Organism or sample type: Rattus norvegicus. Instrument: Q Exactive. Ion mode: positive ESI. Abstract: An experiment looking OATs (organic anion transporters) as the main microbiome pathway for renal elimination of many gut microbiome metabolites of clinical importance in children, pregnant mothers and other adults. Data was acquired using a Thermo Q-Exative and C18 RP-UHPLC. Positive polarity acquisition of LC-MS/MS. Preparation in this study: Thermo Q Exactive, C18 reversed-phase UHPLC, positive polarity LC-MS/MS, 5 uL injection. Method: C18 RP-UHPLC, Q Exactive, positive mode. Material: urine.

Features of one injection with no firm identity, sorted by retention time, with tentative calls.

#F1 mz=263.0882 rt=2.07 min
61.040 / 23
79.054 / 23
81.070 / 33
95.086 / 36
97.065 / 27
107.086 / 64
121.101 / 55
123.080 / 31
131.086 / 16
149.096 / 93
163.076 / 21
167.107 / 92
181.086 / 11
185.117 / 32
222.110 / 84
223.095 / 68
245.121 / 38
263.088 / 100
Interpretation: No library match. Formula: undetermined. Small ions: 149.096 C10H13O+, 131.086 C10H11+, 123.080 C8H11O+, 121.101 C9H13+, 107.086 C8H11+, 97.065 C6H9O+, 95.086 C7H11+, 81.070 C6H9+, 79.054 C6H7+.

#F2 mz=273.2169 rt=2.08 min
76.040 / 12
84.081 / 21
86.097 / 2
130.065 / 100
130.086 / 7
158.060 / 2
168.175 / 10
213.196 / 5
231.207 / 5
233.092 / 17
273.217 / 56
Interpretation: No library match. Tentative formulas, best first: C14H29N2O3+ 0.81. If right, neutral C14H28N2O3, [M+H]+. Assuming C14H29N2O3+: assigned ions: 231.207 C12H27N2O2+, 213.196 C12H25N2O+, 168.175 C11H22N+, 130.086 C6H12NO2+, 130.065 C9H8N+, 84.081 C5H10N+, 76.040 C2H6NO2+.

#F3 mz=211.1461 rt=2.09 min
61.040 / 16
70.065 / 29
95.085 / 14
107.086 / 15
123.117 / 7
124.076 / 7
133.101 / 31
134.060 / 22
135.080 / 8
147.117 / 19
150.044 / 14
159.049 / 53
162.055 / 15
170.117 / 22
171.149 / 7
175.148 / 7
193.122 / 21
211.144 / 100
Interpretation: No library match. Formula: undetermined. Small ions: 171.149 C9H19N2O+, 147.117 C11H15+, 135.080 C9H11O+, 133.101 C10H13+, 123.117 C9H15+, 107.086 C8H11+, 95.085 C7H11+, 70.065 C4H8N+. Commonly read as 70.065 (proline immonium), though other structures fit.
